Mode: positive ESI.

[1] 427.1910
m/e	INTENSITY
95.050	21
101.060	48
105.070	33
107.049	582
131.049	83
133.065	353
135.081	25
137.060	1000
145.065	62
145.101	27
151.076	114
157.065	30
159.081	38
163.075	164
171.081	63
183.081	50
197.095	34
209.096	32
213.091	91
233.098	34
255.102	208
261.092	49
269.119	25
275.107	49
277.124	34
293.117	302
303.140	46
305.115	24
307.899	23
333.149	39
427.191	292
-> Ranked ion formulas (unconfirmed): C28H27O4+ (score 0.73, explains 92%). Assuming C28H27O4+: fragment formulas: 293.117 C19H17O3+, 275.107 C19H15O2+, 261.092 C18H13O2+, 255.102 C16H15O3+, 213.091 C14H13O2+, 183.081 C13H11O+, 171.081 C12H11O+, 163.075 C10H11O2+, 151.076 C9H11O2+, 145.065 C10H9O+, 137.060 C8H9O2+, 133.065 C9H9O+, 131.049 C9H7O+, 107.049 C7H7O+, 101.060 C5H9O2+. RT = 233 s

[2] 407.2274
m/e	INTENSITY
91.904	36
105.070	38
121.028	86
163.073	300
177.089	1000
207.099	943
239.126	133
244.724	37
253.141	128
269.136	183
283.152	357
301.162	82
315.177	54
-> Likely formula C15H30N6O7 ([M+H]+, ion C15H31N6O7+). (p = 0.75). RT = 216 s.
Peak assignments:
- 121.028 = C7H5O2+
- 163.073 = C6H7N6+
- 177.089 = C7H9N6+
- 207.099 = C8H11N6O+
- 253.141 = C12H19N3O3+•
- 301.162 = C11H21N6O4+ loss of C4H10O3
- 315.177 = C12H23N6O4+ loss of C3H8O3
Chance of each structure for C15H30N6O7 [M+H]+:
- 0.49 COCOCN(COC)c1nc(N(CO)COC)nc(N(COC)COC)n1
- 0.51 not listed

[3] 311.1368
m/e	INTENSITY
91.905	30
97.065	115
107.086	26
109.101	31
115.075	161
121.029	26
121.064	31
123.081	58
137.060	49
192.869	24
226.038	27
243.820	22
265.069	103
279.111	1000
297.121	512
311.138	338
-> Ion formula probably C16H20N2NaO3+. (p = 0.54). RT = 214 s.
Peak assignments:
- 97.065 = C6H9O+
- 115.075 = C6H11O2+ loss of C10H9N2NaO
- 123.081 = C8H11O+ loss of C8H9N2NaO2
- 137.060 = C8H9O2+ loss of C8H11N2NaO
- 279.111 = C15H16N2NaO2+ loss of CH4O
- 297.121 = C15H18N2NaO3+ loss of CH2
- 311.138 = C16H20N2NaO3+ precursor

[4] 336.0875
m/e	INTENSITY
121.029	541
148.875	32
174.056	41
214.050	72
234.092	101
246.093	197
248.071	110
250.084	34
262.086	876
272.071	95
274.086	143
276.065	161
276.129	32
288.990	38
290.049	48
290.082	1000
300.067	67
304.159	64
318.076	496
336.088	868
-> Likely formula C19H13NO5 ([M+H]+, ion C19H14NO5+). (p = 0.73). RT = 203 s.
Peak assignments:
- 121.029 = C7H5O2+
- 174.056 = C10H8NO2+ loss of C9H6O3
- 214.050 = C12H8NO3+ loss of C7H6O2
- 234.092 = C16H12NO+ loss of C3H2O4
- 248.071 = C16H10NO2+ loss of C3H4O3
- 262.086 = C17H12NO2+ loss of C2H2O3
- 272.071 = C18H10NO2+ loss of CH2O2 + H2O
- 274.086 = C18H12NO2+ loss of CH2O3
- 276.065 = C17H10NO3+ loss of C2H4O2
- 290.082 = C18H12NO3+ loss of CH2O2
- 300.067 = C19H10NO3+ loss of 2 H2O
- 318.076 = C19H12NO4+ loss of H2O
- 336.088 = C19H14NO5+ precursor

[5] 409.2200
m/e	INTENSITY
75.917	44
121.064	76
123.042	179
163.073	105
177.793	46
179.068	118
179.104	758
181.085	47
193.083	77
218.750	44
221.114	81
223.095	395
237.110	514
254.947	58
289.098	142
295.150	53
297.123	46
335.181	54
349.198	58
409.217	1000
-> Ranked ion formulas (unconfirmed): C20H34NaO7+ (score 0.59, explains 67%). Top candidate: [M+Na]+ of C20H34O7. Assuming C20H34NaO7+: fragments: 349.198 C18H30NaO5+, 237.110 C11H18NaO4+, 223.095 C10H16NaO4+, 221.114 C11H18NaO3+, 193.083 C9H14NaO3+, 181.085 C8H14NaO3+, 179.104 C9H16NaO2+, 179.068 C8H12NaO3+, 163.073 C8H12NaO2+, 123.042 C5H8NaO2+, 121.064 C8H9O+. RT = 211 s

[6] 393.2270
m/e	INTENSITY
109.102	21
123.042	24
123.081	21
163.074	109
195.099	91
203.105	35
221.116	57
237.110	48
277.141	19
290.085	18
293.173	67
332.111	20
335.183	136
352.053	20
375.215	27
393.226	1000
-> By mass alone: 123.081 C8H11O+, 109.102 C8H13+. RT = 221 s

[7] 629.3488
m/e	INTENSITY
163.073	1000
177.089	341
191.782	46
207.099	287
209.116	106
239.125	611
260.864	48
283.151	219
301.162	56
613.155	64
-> Ranked ion formulas (unconfirmed): C30H54NaO12+ (score 0.21, explains 85%). RT = 196 s

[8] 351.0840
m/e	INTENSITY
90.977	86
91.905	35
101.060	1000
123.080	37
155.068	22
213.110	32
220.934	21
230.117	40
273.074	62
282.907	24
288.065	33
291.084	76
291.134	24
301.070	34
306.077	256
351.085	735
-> Ion formula probably C18H16NaO6+. (p = 0.70). RT = 210 s.
Peak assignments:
- 101.060 = C5H9O2+
- 351.085 = C18H16NaO6+ precursor

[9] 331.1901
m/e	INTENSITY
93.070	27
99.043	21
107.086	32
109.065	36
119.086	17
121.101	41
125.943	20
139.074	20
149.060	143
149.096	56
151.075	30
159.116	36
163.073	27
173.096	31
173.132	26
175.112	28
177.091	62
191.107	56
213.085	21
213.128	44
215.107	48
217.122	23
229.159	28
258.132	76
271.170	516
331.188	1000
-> Losses from the precursor: C2H4O2 to 271.170. Ranked ion formulas (unconfirmed): C20H27O4+ (score 0.82, explains 90%). Assuming C20H27O4+: fragments: 271.170 C18H23O2+, 229.159 C16H21O+, 217.122 C14H17O2+, 215.107 C14H15O2+, 213.128 C15H17O+, 191.107 C12H15O2+, 177.091 C11H13O2+, 175.112 C12H15O+, 173.132 C13H17+, 173.096 C12H13O+, 159.116 C12H15+, 151.075 C9H11O2+, 149.096 C10H13O+, 149.060 C9H9O2+, 121.101 C9H13+, 109.065 C7H9O+, 107.086 C8H11+, 99.043 C5H7O2+, 93.070 C7H9+. RT = 213 s

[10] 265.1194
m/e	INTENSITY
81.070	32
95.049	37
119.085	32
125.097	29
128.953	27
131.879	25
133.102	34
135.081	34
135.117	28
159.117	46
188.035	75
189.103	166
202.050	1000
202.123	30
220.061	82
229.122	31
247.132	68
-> Ranked ion formulas (unconfirmed): C13H17N2O4+ (score 0.34, explains 83%). RT = 198 s

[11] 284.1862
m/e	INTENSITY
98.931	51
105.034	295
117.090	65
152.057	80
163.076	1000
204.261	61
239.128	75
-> Ion formula probably C15H26NO4+. Much of the strong signal is not assigned to this ion. RT = 219 s

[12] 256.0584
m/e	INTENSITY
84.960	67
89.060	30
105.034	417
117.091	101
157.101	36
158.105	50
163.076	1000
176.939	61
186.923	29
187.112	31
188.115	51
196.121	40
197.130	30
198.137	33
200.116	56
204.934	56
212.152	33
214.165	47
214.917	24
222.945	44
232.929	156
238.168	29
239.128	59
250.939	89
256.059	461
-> Ion formula probably C12H11NNaO4+. (p = 0.51). RT = 219 s.
Peak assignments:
- 105.034 = C7H5O+ loss of C5H6NNaO3
- 163.076 = C10H11O2+ loss of C2NNaO2
- 256.059 = C12H11NNaO4+ precursor

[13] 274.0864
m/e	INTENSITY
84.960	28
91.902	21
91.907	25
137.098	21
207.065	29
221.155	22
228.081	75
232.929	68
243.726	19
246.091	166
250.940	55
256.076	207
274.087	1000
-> [M+H]+ of C18H11NO2; best candidate, uncertain: Quinoline Yellow SS, O=C1c2ccccc2C(=O)C1c1ccc2ccccc2n1. (p = 0.59). RT = 196 s.
Peak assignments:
- 228.081 = C17H10N+ loss of CH2O2
- 246.091 = C17H12NO+ loss of CO
- 256.076 = C18H10NO+ loss of H2O
- 274.087 = C18H12NO2+ precursor
Chance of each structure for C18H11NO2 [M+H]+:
- 0.59 Quinoline Yellow SS, O=C1c2ccccc2C(=O)C1c1ccc2ccccc2n1
- 0.41 not listed

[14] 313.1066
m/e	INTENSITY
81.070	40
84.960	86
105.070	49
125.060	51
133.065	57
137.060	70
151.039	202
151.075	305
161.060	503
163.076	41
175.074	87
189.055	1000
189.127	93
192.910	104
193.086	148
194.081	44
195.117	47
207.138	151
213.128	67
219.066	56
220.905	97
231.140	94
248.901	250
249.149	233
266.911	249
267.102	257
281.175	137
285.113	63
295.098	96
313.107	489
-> Likely formula C18H16O5 ([M+H]+, ion C18H17O5+). (p = 0.82). RT = 208 s.
Peak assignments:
- 105.070 = C8H9+
- 125.060 = C7H9O2+ loss of C11H8O3
- 133.065 = C9H9O+ loss of C9H8O4
- 137.060 = C8H9O2+ loss of C10H8O3
- 151.039 = C8H7O3+ loss of C10H10O2
- 151.075 = C9H11O2+ loss of C9H6O3
- 161.060 = C10H9O2+ loss of C8H8O3
- 163.076 = C10H11O2+ loss of C8H6O3
- 189.055 = C11H9O3+ loss of C7H8O2
- 193.086 = C11H13O3+ loss of C7H4O2
- 195.117 = C15H15+ loss of C3H2O5
- 213.128 = C15H17O+ loss of C3O4
- 219.066 = C12H11O4+ loss of C6H6O
- 267.102 = C17H15O3+ loss of CH2O2
- 285.113 = C17H17O4+ loss of CO
- 295.098 = C18H15O4+ loss of H2O
- 313.107 = C18H17O5+ precursor
Chance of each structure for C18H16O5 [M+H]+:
- 0.32 Sappanone A Dimethyl Ether, COc1ccc2c(c1)OCC(=Cc1ccc(OC)c(O)c1)C2=O
- 0.68 not listed

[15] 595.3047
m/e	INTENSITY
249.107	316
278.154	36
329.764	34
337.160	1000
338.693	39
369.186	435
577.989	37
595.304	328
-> Ranked ion formulas (unconfirmed): C30H47N2O8S+ (score 0.15, explains 81%). RT = 198 s

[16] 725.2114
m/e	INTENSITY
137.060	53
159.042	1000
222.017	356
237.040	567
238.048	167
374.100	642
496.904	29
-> By mass alone: 137.060 C8H9O2+. Ranked ion formulas (unconfirmed): C27H42NaO21+ (score 0.20, explains 96%). RT = 206 s

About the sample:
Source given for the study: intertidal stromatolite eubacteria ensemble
MS platform: Q Exactive
Preparation in this study: Stromatolite extracts and Combiflash C18 fractions analysed by LC-MS/MS on a Q Exactive.
Sample metadata: setting: intertidal pool
Title: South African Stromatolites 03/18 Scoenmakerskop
